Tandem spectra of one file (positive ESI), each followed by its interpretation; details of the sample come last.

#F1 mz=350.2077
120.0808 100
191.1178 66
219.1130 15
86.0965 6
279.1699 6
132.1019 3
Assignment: [M+H]+ of C18H27N3O4; a weak lead is Ala-Phe-Ile, CCC(C)C(NC(=O)C(Cc1ccccc1)NC(=O)C(C)N)C(=O)O or something close to it. Retention time: 2.5 min.
Ranked candidates for C18H27N3O4 [M+H]+: Ala-Phe-Leu, CC(C)CC(NC(=O)C(Cc1ccccc1)NC(=O)C(C)N)C(=O)O 16%; Ala-Phe-Ile, CCC(C)C(NC(=O)C(Cc1ccccc1)NC(=O)C(C)N)C(=O)O 12%; something else 72%
Assigned peaks: 86.0965 = C5H12N+; 120.0808 = C8H10N+; 191.1178 = C11H15N2O+; 219.1130 = C12H15N2O2+; 279.1699 = C15H23N2O3+ loss of C3H5NO

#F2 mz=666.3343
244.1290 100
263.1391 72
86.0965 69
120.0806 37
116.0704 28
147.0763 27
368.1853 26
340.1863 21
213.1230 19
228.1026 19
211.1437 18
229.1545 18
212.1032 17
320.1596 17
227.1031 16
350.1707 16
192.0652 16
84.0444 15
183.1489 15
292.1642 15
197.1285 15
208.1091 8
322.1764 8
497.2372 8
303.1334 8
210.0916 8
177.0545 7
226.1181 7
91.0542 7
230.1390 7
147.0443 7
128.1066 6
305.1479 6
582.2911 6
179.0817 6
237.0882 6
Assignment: Tentative composition C31H48N5O11+. Retention time: 2.7 min.
Assigned peaks: 84.0444 = C4H6NO+; 86.0965 = C5H12N+; 91.0542 = C7H7+; 116.0704 = C5H10NO2+; 120.0806 = C8H10N+; 128.1066 = C7H14NO+; 147.0443 = C9H7O2+; 147.0763 = C5H11N2O3+; 177.0545 = C10H9O3+; 179.0817 = C9H11N2O2+; 183.1489 = C10H19N2O+; 192.0652 = C10H10NO3+; 197.1285 = C10H17N2O2+; 210.0916 = C14H12NO+; 211.1437 = C11H19N2O2+; 212.1032 = C9H14N3O3+; 213.1230 = C10H17N2O3+; 226.1181 = C10H16N3O3+; 227.1031 = C10H15N2O4+; 228.1026 = C14H14NO2+; 229.1545 = C11H21N2O3+; 237.0882 = C11H13N2O4+; 244.1290 = C10H18N3O4+; 263.1391 = C14H19N2O3+; 292.1642 = C15H22N3O3+; 303.1334 = C16H19N2O4+; 320.1596 = C16H22N3O4+; 322.1764 = C16H24N3O4+; 340.1863 = C16H26N3O5+; 350.1707 = C17H24N3O5+; 368.1853 = C22H26NO4+; 497.2372 = C25H37O10+

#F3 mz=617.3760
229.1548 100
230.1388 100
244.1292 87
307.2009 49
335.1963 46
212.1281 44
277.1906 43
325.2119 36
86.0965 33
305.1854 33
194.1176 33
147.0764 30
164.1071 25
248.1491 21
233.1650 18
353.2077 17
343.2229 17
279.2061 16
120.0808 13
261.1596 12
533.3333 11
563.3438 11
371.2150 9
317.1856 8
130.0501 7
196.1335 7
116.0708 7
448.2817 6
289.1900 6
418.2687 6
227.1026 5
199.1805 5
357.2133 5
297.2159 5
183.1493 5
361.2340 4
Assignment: Mass differences fit 3 H2O to 563.3438. Fragments with one fitting formula: 147.0764 C5H11N2O3+, 130.0501 C5H8NO3+, 120.0808 C8H10N+, 116.0708 C5H10NO2+, 86.0965 C5H12N+. Commonly read as 86.0965 (leucine or isoleucine immonium), though other structures fit. Retention time: 2.6 min.

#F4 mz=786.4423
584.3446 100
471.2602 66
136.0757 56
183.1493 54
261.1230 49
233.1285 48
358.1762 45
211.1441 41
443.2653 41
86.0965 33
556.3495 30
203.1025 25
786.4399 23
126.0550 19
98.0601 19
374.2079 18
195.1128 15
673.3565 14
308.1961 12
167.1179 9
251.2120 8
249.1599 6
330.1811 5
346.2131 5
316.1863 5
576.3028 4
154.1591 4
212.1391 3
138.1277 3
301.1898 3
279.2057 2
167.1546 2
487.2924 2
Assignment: Tentative composition C39H60N7O10+. Retention time: 2.6 min.
Assigned peaks: 86.0965 = C5H12N+; 98.0601 = C5H8NO+; 126.0550 = C6H8NO2+; 136.0757 = C8H10NO+; 167.1179 = C9H15N2O+; 183.1493 = C10H19N2O+; 195.1128 = C10H15N2O2+; 203.1025 = C8H15N2O4+; 211.1441 = C11H19N2O2+; 233.1285 = C13H17N2O2+; 249.1599 = C14H21N2O2+; 251.2120 = C15H27N2O+; 261.1230 = C14H17N2O3+; 308.1961 = C16H26N3O3+; 330.1811 = C18H24N3O3+; 346.2131 = C19H28N3O3+; 786.4399 = precursor

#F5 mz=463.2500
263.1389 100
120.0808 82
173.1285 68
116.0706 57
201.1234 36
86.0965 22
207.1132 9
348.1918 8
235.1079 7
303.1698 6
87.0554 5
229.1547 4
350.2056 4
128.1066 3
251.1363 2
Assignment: Fragments with one fitting formula: 120.0808 C8H10N+, 116.0706 C5H10NO2+, 86.0965 C5H12N+. Commonly read as 120.0808 (phenylalanine immonium), 86.0965 (leucine or isoleucine immonium), though other structures fit. Retention time: 2.7 min.

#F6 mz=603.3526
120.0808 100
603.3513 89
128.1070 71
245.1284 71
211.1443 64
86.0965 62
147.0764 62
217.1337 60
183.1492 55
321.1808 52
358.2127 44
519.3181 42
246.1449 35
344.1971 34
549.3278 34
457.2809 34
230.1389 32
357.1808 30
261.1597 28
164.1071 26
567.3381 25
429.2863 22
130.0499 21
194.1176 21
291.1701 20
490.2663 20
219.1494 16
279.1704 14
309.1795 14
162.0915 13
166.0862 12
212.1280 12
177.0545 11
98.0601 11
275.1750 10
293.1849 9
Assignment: Likely formula C30H46N6O7 ([M+H]+, ion C30H47N6O7+). A better scan would help confirm this. Retention time: 2.6 min.
Assigned peaks: 86.0965 = C5H12N+; 98.0601 = C5H8NO+; 120.0808 = C8H10N+; 128.1070 = C7H14NO+; 130.0499 = C5H8NO3+; 147.0764 = C5H11N2O3+; 162.0915 = C10H12NO+; 164.1071 = C10H14NO+; 166.0862 = C9H12NO2+; 177.0545 = C10H9O3+; 183.1492 = C10H19N2O+; 194.1176 = C11H16NO2+; 211.1443 = C11H19N2O2+; 212.1280 = C11H18NO3+; 217.1337 = C13H17N2O+; 219.1494 = C13H19N2O+; 245.1284 = C14H17N2O2+; 246.1449 = C10H20N3O4+; 261.1597 = C15H21N2O2+; 275.1750 = C16H23N2O2+; 279.1704 = C15H23N2O3+; 291.1701 = C16H23N2O3+; 293.1849 = C16H25N2O3+; 344.1971 = C19H26N3O3+; 357.1808 = C20H25N2O4+; 358.2127 = C20H28N3O3+; 457.2809 = C25H37N4O4+; 490.2663 = C24H36N5O6+; 519.3181 = C27H43N4O6+ loss of C3H4N2O; 549.3278 = C28H45N4O7+ loss of C2H2N2; 603.3513 = precursor

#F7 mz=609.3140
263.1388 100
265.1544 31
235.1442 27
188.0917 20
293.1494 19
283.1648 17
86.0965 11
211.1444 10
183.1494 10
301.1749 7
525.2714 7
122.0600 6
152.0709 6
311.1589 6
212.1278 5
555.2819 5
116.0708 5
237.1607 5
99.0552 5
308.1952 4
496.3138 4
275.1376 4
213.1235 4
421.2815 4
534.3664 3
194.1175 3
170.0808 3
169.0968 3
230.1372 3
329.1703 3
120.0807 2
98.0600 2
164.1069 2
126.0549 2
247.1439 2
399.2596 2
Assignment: Likely formula C29H44N4O10 ([M+H]+, ion C29H45N4O10+). Retention time: 2.7 min.
Assigned peaks: 86.0965 = C5H12N+; 99.0552 = C4H7N2O+; 116.0708 = C5H10NO2+; 122.0600 = C7H8NO+; 152.0709 = C8H10NO2+; 183.1494 = C10H19N2O+; 188.0917 = C8H14NO4+; 211.1444 = C11H19N2O2+; 212.1278 = C11H18NO3+; 235.1442 = C13H19N2O2+; 237.1607 = C13H21N2O2+; 263.1388 = C14H19N2O3+; 265.1544 = C14H21N2O3+; 283.1648 = C14H23N2O4+; 293.1494 = C15H21N2O4+; 301.1749 = C14H25N2O5+; 308.1952 = C16H26N3O3+; 311.1589 = C15H23N2O5+; 555.2819 = C29H39N4O7+ loss of 3 H2O

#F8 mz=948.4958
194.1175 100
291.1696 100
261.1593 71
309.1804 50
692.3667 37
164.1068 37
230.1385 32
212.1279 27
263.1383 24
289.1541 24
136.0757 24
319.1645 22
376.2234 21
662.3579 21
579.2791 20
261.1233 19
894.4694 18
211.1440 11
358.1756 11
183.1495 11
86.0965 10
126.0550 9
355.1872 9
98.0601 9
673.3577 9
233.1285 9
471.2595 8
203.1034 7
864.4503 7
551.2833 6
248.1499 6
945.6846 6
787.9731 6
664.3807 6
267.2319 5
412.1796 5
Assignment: Mass differences fit 3 H2O to 894.4694. Fragments with one fitting formula: 86.0965 C5H12N+. Retention time: 2.6 min.

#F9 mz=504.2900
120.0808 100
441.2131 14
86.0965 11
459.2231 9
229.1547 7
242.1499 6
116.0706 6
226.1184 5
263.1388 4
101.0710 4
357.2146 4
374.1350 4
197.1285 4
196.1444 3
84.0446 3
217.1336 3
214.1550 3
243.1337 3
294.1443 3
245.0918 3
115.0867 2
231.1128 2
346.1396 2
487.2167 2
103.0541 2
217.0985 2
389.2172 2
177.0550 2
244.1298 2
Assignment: Tentative composition C23H42N3O9+. A better scan would help confirm this. Retention time: 2.7 min.
Assigned peaks: 86.0965 = C5H12N+; 101.0710 = C4H9N2O+; 116.0706 = C5H10NO2+; 120.0808 = C8H10N+; 226.1184 = C10H16N3O3+; 229.1547 = C11H21N2O3+; 242.1499 = C11H20N3O3+; 263.1388 = C14H19N2O3+

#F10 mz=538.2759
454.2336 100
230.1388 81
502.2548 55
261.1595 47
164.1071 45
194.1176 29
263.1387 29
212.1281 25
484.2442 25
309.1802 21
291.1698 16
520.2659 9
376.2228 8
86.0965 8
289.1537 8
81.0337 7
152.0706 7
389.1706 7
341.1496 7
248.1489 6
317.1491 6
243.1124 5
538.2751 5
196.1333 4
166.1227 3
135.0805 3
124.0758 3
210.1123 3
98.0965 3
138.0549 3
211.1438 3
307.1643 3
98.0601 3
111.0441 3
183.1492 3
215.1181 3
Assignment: Likely formula C26H39N3O9 ([M+H]+, ion C26H40N3O9+). Retention time: 2.5 min.
Ranked candidates for C26H39N3O9 [M+H]+: CC(C)CC(NCC(=O)C(O)C(O)C(O)CO)C(=O)N1CCCC1C(=O)NC(Cc1ccccc1)C(=O)O (in silico) 11%; CCC(C)C(NCC(=O)C(O)C(O)C(O)CO)C(=O)N1CCCC1C(=O)NC(Cc1ccccc1)C(=O)O (in silico) 5%; something else 84%
Assigned peaks: 81.0337 = C5H5O+; 86.0965 = C5H12N+; 152.0706 = C8H10NO2+; 164.1071 = C10H14NO+; 194.1176 = C11H16NO2+; 212.1281 = C11H18NO3+; 230.1388 = C11H20NO4+; 243.1124 = C14H15N2O2+; 248.1489 = C11H22NO5+; 261.1595 = C15H21N2O2+; 263.1387 = C14H19N2O3+; 289.1537 = C16H21N2O3+; 291.1698 = C16H23N2O3+; 309.1802 = C16H25N2O4+; 317.1491 = C17H21N2O4+; 376.2228 = C20H30N3O4+; 389.1706 = C20H25N2O6+; 454.2336 = C25H32N3O5+ loss of CH8O4; 484.2442 = C26H34N3O6+ loss of 3 H2O; 502.2548 = C26H36N3O7+ loss of 2 H2O; 520.2659 = C26H38N3O8+ loss of H2O; 538.2751 = precursor

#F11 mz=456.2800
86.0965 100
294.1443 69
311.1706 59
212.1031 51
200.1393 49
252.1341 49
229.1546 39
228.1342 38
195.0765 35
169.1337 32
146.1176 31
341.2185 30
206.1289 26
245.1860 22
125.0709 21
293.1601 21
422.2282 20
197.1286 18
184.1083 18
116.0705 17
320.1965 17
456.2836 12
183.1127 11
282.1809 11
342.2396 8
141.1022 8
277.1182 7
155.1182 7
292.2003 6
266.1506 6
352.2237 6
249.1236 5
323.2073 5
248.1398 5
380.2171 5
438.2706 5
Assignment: Likely formula C21H37N5O6 ([M+H]+, ion C21H38N5O6+). A better scan would help confirm this. Retention time: 2.5 min.
Assigned peaks: 86.0965 = C5H12N+; 116.0705 = C5H10NO2+; 125.0709 = C6H9N2O+; 141.1022 = C7H13N2O+; 146.1176 = C7H16NO2+; 155.1182 = C8H15N2O+; 169.1337 = C9H17N2O+; 183.1127 = C9H15N2O2+; 184.1083 = C8H14N3O2+; 195.0765 = C9H11N2O3+; 197.1286 = C10H17N2O2+; 200.1393 = C9H18N3O2+; 206.1289 = C11H16N3O+; 212.1031 = C9H14N3O3+; 228.1342 = C10H18N3O3+; 229.1546 = C11H21N2O3+; 245.1860 = C12H25N2O3+; 248.1398 = C13H18N3O2+; 249.1236 = C13H17N2O3+; 252.1341 = C12H18N3O3+; 266.1506 = C13H20N3O3+; 282.1809 = C14H24N3O3+; 292.2003 = C16H26N3O2+; 293.1601 = C14H21N4O3+; 294.1443 = C14H20N3O4+; 311.1706 = C14H23N4O4+; 320.1965 = C17H26N3O3+; 323.2073 = C16H27N4O3+; 341.2185 = C16H29N4O4+; 342.2396 = C17H32N3O4+; 352.2237 = C18H30N3O4+; 380.2171 = C19H30N3O5+ loss of C2H8N2O; 438.2706 = C21H36N5O5+ loss of H2O; 456.2836 = precursor

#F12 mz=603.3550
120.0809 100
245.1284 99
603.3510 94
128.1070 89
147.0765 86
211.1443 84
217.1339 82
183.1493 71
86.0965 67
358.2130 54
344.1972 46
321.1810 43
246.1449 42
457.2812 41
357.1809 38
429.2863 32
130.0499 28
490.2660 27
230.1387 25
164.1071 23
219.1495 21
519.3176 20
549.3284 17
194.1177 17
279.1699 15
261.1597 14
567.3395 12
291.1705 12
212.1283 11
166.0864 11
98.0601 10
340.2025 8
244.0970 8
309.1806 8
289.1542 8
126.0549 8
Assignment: Fragments with one fitting formula: 147.0765 C5H11N2O3+, 130.0499 C5H8NO3+, 120.0809 C8H10N+, 86.0965 C5H12N+. Commonly read as 120.0809 (phenylalanine immonium), 86.0965 (leucine or isoleucine immonium), though other structures fit. Candidate ion formulas, none certain: C33H52N2O6P+ (score 0.15, explains 100%). Retention time: 2.6 min.

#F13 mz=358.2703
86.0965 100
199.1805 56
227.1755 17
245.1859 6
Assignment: Likely formula C18H35N3O4 ([M+H]+, ion C18H36N3O4+). Retention time: 2.5 min.
Ranked candidates for C18H35N3O4 [M+H]+: Leu-leu-leu, CC(C)CC(N)C(=O)NC(CC(C)C)C(=O)NC(CC(C)C)C(=O)O 15%; Ile-Ile-Ile, CCC(C)C(N)C(=O)NC(C(=O)NC(C(=O)O)C(C)CC)C(C)CC 4%; something else 81%
Assigned peaks: 86.0965 = C5H12N+; 199.1805 = C11H23N2O+; 227.1755 = C12H23N2O2+; 245.1859 = C12H25N2O3+

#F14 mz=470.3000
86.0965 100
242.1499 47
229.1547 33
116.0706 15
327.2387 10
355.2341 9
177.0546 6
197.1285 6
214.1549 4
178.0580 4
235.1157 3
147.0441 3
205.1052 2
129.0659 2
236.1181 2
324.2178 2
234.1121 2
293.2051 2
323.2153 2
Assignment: Likely formula C22H39N5O6 ([M+H]+, ion C22H40N5O6+). Retention time: 2.6 min.
Assigned peaks: 86.0965 = C5H12N+; 116.0706 = C5H10NO2+; 177.0546 = C10H9O3+; 197.1285 = C10H17N2O2+; 214.1549 = C10H20N3O2+; 229.1547 = C11H21N2O3+; 242.1499 = C11H20N3O3+; 327.2387 = C16H31N4O3+; 355.2341 = C17H31N4O4+

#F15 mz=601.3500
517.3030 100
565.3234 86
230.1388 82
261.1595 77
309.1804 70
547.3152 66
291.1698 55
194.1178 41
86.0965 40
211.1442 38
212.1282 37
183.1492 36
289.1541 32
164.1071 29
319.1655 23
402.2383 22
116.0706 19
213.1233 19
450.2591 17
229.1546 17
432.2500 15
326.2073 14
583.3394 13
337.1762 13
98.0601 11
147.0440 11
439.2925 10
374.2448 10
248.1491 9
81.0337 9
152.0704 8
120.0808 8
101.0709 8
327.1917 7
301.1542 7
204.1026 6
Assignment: Mass differences fit H2O to 583.3394. Fragments with one fitting formula: 120.0808 C8H10N+, 116.0706 C5H10NO2+, 101.0709 C4H9N2O+, 86.0965 C5H12N+. Commonly read as 86.0965 (leucine or isoleucine immonium), though other structures fit. Retention time: 2.5 min.

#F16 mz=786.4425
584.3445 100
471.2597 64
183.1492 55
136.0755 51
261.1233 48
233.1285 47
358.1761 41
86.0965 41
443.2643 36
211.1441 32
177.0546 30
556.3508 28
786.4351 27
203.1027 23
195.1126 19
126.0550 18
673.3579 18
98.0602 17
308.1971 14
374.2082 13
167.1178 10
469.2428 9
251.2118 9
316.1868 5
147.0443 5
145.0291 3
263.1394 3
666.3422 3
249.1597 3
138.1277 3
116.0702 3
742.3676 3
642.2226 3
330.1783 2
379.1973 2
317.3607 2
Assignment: Tentative composition C39H60N7O10+. Retention time: 2.7 min.
Assigned peaks: 86.0965 = C5H12N+; 98.0602 = C5H8NO+; 126.0550 = C6H8NO2+; 136.0755 = C8H10NO+; 147.0443 = C9H7O2+; 167.1178 = C9H15N2O+; 177.0546 = C10H9O3+; 183.1492 = C10H19N2O+; 195.1126 = C10H15N2O2+; 211.1441 = C11H19N2O2+; 233.1285 = C13H17N2O2+; 251.2118 = C15H27N2O+; 261.1233 = C14H17N2O3+; 308.1971 = C16H26N3O3+; 786.4351 = precursor

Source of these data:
Sample origin: Zea mays, Bacillus subtilis
Mass spectrometer: Q-Exactive
Preparation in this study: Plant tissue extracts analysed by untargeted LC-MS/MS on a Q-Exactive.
This injection: time: time point T4; material: seed
Data set: Corn Time Laps II
